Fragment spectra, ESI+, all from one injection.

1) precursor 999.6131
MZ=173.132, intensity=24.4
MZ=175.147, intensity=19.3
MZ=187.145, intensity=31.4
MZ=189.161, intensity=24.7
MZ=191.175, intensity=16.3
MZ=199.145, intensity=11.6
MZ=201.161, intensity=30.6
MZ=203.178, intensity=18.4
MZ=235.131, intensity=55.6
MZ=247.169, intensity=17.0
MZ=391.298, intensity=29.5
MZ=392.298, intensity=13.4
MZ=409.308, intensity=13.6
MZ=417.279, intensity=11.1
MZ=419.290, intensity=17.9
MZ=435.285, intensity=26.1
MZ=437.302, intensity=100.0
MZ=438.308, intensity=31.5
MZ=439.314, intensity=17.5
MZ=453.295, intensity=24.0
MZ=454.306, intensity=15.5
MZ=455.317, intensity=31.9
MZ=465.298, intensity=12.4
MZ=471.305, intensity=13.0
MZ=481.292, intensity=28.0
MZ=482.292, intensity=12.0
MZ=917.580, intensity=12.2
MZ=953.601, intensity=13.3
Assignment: Mass differences fit CH2O2 to 953.601. Formula: undetermined. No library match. tR 9.1 min.

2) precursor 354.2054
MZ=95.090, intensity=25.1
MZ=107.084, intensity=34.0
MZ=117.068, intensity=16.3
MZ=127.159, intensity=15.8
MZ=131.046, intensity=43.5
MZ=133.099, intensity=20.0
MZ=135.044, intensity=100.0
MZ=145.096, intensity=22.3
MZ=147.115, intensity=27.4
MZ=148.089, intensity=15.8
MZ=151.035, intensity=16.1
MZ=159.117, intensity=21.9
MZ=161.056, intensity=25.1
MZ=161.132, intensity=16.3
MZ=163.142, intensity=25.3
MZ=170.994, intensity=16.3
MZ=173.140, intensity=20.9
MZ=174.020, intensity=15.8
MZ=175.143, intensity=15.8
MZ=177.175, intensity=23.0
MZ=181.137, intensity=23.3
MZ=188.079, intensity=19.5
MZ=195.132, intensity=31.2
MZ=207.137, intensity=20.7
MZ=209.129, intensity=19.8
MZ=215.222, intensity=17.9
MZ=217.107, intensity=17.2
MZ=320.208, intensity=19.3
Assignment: The ion is C22H28NO3+. A better scan would help confirm this. Some main peaks are unassigned, so the spectrum may be mixed. tR 9.8 min.

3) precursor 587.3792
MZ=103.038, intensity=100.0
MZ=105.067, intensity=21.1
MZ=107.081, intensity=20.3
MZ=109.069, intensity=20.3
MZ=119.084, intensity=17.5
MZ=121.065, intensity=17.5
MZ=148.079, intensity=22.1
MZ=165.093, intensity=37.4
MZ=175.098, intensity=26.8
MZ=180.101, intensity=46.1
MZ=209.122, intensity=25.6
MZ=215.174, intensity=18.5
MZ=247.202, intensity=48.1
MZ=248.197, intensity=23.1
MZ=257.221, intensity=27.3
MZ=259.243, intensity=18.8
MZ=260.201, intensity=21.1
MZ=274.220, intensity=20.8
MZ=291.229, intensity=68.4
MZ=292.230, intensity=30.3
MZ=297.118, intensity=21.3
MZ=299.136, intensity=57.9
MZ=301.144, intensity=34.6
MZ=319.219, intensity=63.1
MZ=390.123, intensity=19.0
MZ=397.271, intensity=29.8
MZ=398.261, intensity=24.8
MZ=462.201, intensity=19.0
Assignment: The ion is C31H55O10+. Another ion of the same compound would help confirm this. tR 10.2 min.

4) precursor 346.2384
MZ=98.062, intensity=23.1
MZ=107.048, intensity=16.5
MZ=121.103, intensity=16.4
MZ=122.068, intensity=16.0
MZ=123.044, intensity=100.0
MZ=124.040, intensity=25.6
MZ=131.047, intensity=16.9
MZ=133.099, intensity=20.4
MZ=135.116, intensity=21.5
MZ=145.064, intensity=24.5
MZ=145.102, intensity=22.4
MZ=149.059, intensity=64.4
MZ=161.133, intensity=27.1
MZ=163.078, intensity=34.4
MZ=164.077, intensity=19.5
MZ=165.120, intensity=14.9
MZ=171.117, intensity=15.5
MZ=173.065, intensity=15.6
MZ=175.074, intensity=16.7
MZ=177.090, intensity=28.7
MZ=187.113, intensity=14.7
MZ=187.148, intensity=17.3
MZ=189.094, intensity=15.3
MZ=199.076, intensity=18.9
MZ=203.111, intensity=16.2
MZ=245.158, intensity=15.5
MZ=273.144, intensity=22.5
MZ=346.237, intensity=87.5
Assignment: Best ion formula, uncertain: C21H32NO3+. (p = 0.55). tR 8.3 min.
Peak formulas, by exact mass: 107.048 C7H7O+ | 123.044 C7H7O2+ | 124.040 C6H6NO2+ | 131.047 C9H7O+ | 133.099 C10H13+ | 135.116 C10H15+ | 145.064 C10H9O+ | 145.102 C11H13+ | 149.059 C9H9O2+ | 161.133 C12H17+ | 171.117 C13H15+ | 175.074 C11H11O2+ | 177.090 C11H13O2+ | 187.113 C13H15O+ | 187.148 C14H19+ | 273.144 C17H21O3+ | 346.237 C21H32NO3+ precursor

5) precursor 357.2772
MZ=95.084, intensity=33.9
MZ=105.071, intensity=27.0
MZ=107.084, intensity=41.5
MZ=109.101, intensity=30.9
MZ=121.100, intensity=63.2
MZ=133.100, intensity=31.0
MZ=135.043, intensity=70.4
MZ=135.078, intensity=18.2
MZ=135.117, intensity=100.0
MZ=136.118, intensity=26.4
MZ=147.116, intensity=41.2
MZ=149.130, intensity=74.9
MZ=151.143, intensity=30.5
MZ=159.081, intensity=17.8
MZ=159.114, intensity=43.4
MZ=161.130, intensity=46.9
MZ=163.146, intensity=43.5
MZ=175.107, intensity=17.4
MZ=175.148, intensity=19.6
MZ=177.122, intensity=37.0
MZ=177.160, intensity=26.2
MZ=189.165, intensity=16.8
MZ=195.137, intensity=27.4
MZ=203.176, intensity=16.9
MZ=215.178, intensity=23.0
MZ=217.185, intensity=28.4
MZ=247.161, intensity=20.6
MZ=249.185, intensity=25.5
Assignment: Best ion formula, uncertain: C24H37O2+. Likely class: Steroids and steroid derivatives. (p = 0.86). tR 10.2 min.
Peak formulas, by exact mass: 95.084 C7H11+ | 105.071 C8H9+ | 107.084 C8H11+ | 109.101 C8H13+ | 121.100 C9H13+ | 133.100 C10H13+ | 135.043 C8H7O2+ | 135.078 C9H11O+ | 135.117 C10H15+ | 147.116 C11H15+ | 159.081 C11H11O+ | 161.130 C12H17+ | 163.146 C12H19+ | 175.148 C13H19+ | 195.137 C12H19O2+ | 215.178 C16H23+ | 249.185 C16H25O2+

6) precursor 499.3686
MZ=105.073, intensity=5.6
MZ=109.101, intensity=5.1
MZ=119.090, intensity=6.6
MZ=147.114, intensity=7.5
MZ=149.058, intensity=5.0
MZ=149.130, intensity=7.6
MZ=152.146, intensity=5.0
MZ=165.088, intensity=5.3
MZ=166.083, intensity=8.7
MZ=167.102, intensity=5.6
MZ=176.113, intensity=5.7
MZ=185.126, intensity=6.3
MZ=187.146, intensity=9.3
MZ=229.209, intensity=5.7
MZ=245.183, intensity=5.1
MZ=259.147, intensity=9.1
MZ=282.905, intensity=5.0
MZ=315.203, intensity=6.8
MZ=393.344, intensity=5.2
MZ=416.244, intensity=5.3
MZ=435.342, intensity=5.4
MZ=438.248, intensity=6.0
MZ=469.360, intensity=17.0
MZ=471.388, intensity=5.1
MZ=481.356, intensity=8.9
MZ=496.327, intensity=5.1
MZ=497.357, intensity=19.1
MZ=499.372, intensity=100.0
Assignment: Mass differences fit H2O to 481.356, CH2O to 469.360. Formula: undetermined. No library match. tR 9.9 min.

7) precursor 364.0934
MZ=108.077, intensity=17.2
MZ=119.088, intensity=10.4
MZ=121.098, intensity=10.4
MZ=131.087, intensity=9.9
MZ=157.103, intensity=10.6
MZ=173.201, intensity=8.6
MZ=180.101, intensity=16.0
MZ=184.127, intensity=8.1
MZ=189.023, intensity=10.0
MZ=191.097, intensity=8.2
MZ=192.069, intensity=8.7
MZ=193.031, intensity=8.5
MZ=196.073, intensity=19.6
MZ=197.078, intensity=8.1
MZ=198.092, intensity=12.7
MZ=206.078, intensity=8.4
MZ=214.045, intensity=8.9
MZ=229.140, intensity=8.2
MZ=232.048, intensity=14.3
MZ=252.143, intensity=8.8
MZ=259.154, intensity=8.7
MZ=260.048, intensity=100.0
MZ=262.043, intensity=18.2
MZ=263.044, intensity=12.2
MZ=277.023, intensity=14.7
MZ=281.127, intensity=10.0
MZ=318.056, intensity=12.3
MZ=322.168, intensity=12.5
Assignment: C18H19ClNO5+; most likely C18H18ClNO5 as [M+H]+. No structure assigned. (p = 0.74). tR 6.7 min.
Peak formulas, by exact mass: 198.092 C13H12NO+ | 206.078 C11H12NO3+ | 214.045 C6H13ClNO5+ | 260.048 C14H11ClNO2+ | 262.043 C17H9ClN+ | 263.044 C14H12ClO3+ | 277.023 C14H10ClO4+
Structure candidates for C18H18ClNO5 [M+H]+, most likely first: CCOC(=O)c1c(-c2ccccc2Cl)cc(C)nc1COCC(=O)O (0.39) | CCCOC(=O)OC1=C(C)NC2=C(C(=O)OC2)C1c1cccc(Cl)c1 (0.08) | CCCOC(=O)OC1=C(C)NC2=C(C(=O)OC2)C1c1ccccc1Cl (0.06) | something else (0.47)

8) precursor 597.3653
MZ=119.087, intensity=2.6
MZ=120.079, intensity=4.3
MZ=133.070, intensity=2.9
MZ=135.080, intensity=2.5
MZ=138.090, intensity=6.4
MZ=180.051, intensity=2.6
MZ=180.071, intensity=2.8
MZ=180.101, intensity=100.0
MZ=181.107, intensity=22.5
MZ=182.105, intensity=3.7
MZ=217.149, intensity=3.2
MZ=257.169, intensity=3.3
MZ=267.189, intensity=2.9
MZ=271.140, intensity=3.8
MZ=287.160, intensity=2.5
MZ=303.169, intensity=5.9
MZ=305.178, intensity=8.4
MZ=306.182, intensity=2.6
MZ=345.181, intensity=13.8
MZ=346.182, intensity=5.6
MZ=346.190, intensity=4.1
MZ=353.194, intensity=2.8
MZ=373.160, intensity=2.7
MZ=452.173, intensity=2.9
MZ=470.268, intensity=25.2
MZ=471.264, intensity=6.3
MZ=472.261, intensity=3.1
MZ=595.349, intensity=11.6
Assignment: [M+H]+ of C33H48N4O6; a weak lead is Stercobilinogen, CCC1C(=O)NC(Cc2[nH]c(Cc3[nH]c(CC4NC(=O)C(C)C4CC)c(C)c3CCC(=O)O)c(CCC(=O)O)c2C)C1C or something close to it. Likely class: Tetrapyrroles and derivatives. (p = 0.52). tR 8.3 min.
Peak formulas, by exact mass: 120.079 C8H10N+ | 138.090 C8H12NO+ | 303.169 C17H23N2O3+ | 346.190 C22H24N3O+ | 471.264 C30H35N2O3+
Structure candidates for C33H48N4O6 [M+H]+, most likely first: Stercobilinogen, CCC1C(=O)NC(Cc2[nH]c(Cc3[nH]c(CC4NC(=O)C(C)C4CC)c(C)c3CCC(=O)O)c(CCC(=O)O)c2C)C1C (0.41) | something else (0.59)

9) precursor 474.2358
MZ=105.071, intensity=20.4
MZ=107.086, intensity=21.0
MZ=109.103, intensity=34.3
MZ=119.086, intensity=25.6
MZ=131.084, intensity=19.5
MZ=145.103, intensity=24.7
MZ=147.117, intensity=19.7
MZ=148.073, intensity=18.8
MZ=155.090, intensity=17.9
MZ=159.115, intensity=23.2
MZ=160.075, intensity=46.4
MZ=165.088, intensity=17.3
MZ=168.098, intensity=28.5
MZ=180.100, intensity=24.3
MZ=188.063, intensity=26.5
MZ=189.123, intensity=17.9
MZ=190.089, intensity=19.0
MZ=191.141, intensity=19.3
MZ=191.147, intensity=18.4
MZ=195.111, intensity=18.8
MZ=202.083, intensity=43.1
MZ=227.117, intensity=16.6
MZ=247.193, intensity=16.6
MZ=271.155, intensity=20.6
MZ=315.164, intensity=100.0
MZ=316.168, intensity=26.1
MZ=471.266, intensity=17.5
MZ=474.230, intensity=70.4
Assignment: Best ion formula, uncertain: C26H33N3NaO4+. Another ion of the same compound would help confirm this. (p = 0.78). tR 7.2 min.
Peak formulas, by exact mass: 105.071 C8H9+ | 107.086 C8H11+ | 119.086 C9H11+ | 147.117 C11H15+ | 148.073 C7H11NNaO+ | 160.075 C10H10NO+ | 188.063 C4H11N3NaO4+ | 315.164 C16H24N2NaO3+ | 474.230 C26H33N3NaO4+ precursor

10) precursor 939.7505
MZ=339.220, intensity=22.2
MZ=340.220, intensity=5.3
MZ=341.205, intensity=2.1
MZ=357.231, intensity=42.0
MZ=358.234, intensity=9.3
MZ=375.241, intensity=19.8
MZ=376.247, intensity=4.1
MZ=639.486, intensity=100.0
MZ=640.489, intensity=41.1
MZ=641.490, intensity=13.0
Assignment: Best ion formula, uncertain: C60H100NaO6+. Another ion of the same compound would help confirm this. tR 10.4 min.

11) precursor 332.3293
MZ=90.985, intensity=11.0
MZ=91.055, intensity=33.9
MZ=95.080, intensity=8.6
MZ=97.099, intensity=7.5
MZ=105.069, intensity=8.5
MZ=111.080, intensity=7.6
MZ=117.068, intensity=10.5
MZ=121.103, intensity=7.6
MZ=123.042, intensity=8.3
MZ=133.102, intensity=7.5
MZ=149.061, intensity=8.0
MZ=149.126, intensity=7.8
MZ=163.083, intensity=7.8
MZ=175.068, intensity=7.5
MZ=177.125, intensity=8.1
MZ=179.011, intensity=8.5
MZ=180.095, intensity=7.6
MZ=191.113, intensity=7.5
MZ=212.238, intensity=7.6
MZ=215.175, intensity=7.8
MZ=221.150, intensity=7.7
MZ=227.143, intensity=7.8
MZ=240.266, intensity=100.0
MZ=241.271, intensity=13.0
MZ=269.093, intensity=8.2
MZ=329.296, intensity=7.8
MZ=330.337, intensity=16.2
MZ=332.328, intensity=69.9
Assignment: [M]+ of C23H42N; a weak lead is Benzyl-dimethyl-tetradecylammonium, CCCCCCCCCCCCCC[N+](C)(C)Cc1ccccc1 or something close to it. Likely class: Benzene and substituted derivatives. (p = 0.56). tR 9.7 min.
Peak formulas, by exact mass: 91.055 C7H7+ | 105.069 C8H9+ | 117.068 C9H9+ | 133.102 C10H13+ | 212.238 C14H30N+ | 240.266 C16H34N+ | 332.328 C23H42N+ precursor
Structure candidates, most likely first: Benzyl-dimethyl-tetradecylammonium, CCCCCCCCCCCCCC[N+](C)(C)Cc1ccccc1 as [M]+ (0.56) | N-benzylhexadecan-1-amine, CCCCCCCCCCCCCCCCNCc1ccccc1 as [M+H]+ (0.07) | Piptamine(antibiotic), CCCCCCCCCCCCCCCN(C)Cc1ccccc1 as [M+H]+ (0.04) | something else (0.33)

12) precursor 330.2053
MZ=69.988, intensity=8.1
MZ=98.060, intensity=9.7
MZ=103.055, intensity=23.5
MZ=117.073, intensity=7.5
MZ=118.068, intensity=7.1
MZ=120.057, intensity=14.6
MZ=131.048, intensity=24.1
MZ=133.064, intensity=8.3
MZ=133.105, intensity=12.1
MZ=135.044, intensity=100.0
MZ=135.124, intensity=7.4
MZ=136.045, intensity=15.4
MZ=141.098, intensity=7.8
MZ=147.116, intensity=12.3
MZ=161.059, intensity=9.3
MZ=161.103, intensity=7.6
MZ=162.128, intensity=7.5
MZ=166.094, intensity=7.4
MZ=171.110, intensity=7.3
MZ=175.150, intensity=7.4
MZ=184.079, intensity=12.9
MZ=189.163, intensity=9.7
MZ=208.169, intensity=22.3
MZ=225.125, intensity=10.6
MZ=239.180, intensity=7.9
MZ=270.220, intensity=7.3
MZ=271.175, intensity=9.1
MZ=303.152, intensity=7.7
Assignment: C20H28NO3+; most likely C20H27NO3 as [M+H]+. No structure assigned. (p = 0.72). tR 9.1 min.
Peak formulas, by exact mass: 98.060 C5H8NO+ | 103.055 C8H7+ | 131.048 C9H7O+ | 133.064 C9H9O+ | 135.044 C8H7O2+ | 147.116 C11H15+ | 161.059 C10H9O2+ | 162.128 C11H16N+ | 189.163 C14H21+ | 208.169 C13H22NO+ | 225.125 C16H17O+ | 239.180 C18H23+
Structure candidates for C20H27NO3 [M+H]+, most likely first: Retrofractamide C, CC(C)CNC(=O)C=CCCCCC=Cc1ccc2c(c1)OCO2 (0.34) | Piperamide-C9:1, O=C(CCCCCCC=Cc1ccc2c(c1)OCO2)N1CCCC1 (0.23) | something else (0.43)

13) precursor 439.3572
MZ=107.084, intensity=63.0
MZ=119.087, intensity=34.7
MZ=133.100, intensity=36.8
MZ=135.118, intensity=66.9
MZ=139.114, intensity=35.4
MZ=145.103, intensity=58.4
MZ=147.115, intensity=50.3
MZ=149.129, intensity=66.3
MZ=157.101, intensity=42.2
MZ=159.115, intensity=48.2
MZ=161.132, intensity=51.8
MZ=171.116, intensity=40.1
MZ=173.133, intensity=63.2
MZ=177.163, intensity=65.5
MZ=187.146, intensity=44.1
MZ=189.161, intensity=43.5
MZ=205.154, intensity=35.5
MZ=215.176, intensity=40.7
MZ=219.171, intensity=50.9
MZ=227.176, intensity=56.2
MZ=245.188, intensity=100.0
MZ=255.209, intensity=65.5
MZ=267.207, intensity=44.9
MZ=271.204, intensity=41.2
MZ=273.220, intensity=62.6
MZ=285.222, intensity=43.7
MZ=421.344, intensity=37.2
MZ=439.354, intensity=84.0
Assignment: Best ion formula, uncertain: C30H47O2+. (p = 0.80). tR 9.9 min.
Peak formulas, by exact mass: 107.084 C8H11+ | 133.100 C10H13+ | 135.118 C10H15+ | 147.115 C11H15+ | 157.101 C12H13+ | 159.115 C12H15+ | 161.132 C12H17+ | 171.116 C13H15+ | 173.133 C13H17+ | 177.163 C13H21+ | 187.146 C14H19+ | 189.161 C14H21+ | 219.171 C15H23O+ | 227.176 C17H23+ | 245.188 C17H25O+ | 255.209 C19H27+ | 267.207 C20H27+ | 271.204 C19H27O+ | 273.220 C19H29O+ | 285.222 C20H29O+ | 421.344 C30H45O+ | 439.354 C30H47O2+ precursor

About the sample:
Organisms in the study include: Homo sapiens, Rattus norvegicus
MS platform: maXis
Preparation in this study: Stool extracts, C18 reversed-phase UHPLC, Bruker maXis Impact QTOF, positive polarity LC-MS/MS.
Material: stool
Method: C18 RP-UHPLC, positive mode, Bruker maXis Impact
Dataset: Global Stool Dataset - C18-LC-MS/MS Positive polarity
Tags: Stool
Accession: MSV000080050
